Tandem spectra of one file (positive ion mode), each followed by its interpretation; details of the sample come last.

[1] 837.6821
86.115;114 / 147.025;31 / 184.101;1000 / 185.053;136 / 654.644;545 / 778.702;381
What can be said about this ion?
Probably SM 42:1;O2, C47H95N2O6P, as [M+Na]+. This ion alone may not settle the call. (p = 0.71). Elutes at 34.7 min.

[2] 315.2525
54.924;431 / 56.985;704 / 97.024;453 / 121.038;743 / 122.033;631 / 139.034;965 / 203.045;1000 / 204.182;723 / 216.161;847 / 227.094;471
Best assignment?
Best ion formula, uncertain: C18H35O4+. A better scan would help confirm this. Much of the strong signal is not assigned to this ion. Elutes at 34.7 min.

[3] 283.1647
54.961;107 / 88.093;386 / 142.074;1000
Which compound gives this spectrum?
Best ion formula, uncertain: C14H23N2O4+. A better scan would help confirm this. (p = 0.71). Elutes at 34.7 min.
Chance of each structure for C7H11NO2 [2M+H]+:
  1-morpholin-4-ylprop-2-en-1-one, C=CC(=O)N1CCOCC1, p=0.24
  not listed, p=0.76

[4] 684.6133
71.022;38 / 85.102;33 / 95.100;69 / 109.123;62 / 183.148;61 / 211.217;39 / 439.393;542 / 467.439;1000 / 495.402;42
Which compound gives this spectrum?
The ion is C41H82NO6+. A better scan would help confirm this. Much of the strong signal is not assigned to this ion. Elutes at 34.7 min.

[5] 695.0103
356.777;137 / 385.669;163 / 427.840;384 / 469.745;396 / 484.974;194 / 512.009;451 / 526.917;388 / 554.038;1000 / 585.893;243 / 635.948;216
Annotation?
Likely inorganic or metal-containing ion. (p = 0.65). Elutes at 34.7 min.

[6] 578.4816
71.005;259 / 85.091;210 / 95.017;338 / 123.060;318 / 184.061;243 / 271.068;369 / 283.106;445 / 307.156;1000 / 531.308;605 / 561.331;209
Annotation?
Not annotated. Elutes at 34.7 min.

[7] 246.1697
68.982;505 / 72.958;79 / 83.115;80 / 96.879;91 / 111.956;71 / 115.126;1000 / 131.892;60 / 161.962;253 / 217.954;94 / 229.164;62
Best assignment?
Best ion formula, uncertain: C12H24NO4+. A better scan would help confirm this. Much of the strong signal is not assigned to this ion. Elutes at 34.7 min.

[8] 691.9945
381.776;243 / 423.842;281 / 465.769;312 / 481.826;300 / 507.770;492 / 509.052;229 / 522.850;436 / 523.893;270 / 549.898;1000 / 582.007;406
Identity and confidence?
Likely inorganic or metal-containing ion. (p = 0.65). Elutes at 34.7 min.

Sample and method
Species: Homo sapiens
Acquired on: Orbitrap Eclipse
Preparation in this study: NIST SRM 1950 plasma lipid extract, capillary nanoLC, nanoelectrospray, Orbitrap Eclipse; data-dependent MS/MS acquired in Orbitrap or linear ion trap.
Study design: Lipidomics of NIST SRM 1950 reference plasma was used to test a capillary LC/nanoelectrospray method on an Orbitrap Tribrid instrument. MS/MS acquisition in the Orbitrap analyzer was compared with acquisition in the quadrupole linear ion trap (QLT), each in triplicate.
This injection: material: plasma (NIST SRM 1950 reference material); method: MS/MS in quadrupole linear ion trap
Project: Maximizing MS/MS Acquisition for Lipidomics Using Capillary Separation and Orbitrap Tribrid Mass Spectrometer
Keywords: lipidomics, nanoLC, tribrid instrument
